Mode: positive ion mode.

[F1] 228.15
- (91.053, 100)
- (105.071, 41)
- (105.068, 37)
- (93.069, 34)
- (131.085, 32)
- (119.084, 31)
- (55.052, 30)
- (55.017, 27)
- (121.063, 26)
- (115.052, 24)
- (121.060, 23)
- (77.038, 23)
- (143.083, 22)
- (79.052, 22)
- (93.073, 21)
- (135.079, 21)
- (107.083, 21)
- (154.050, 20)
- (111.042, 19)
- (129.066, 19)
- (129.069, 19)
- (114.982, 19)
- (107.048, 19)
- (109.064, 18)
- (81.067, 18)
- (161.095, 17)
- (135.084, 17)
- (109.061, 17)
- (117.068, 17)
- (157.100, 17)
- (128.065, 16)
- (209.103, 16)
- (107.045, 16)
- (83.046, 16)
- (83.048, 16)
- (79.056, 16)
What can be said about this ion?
Fragments with one fitting formula: 77.038 C6H5+. No confident formula. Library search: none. tR 794 s.

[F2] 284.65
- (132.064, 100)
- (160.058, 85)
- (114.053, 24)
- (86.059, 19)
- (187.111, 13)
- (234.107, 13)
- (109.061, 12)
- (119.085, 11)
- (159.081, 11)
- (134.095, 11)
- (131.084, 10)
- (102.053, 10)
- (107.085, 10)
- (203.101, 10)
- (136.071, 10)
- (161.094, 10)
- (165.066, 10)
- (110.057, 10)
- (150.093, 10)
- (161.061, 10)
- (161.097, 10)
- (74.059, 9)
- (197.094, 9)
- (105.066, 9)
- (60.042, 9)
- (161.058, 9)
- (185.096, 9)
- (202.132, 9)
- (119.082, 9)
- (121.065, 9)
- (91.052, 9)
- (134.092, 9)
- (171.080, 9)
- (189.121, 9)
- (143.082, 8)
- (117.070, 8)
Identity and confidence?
No confident formula. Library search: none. tR 794 s.

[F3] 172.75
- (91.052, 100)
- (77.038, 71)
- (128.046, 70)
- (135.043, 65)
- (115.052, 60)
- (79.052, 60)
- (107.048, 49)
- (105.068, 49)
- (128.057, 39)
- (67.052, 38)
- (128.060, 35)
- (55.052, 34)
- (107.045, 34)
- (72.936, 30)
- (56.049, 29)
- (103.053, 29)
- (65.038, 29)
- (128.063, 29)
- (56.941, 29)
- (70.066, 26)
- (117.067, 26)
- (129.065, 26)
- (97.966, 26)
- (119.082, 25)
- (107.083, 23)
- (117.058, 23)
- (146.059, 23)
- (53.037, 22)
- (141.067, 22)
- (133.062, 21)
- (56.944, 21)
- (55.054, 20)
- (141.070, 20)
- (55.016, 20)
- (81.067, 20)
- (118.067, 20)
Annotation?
No confident formula. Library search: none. tR 795 s.

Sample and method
Study organism: Water
Method: in-house method, reversed-phase LC-HRMS
Material: drinking water passive sampler extract
Repository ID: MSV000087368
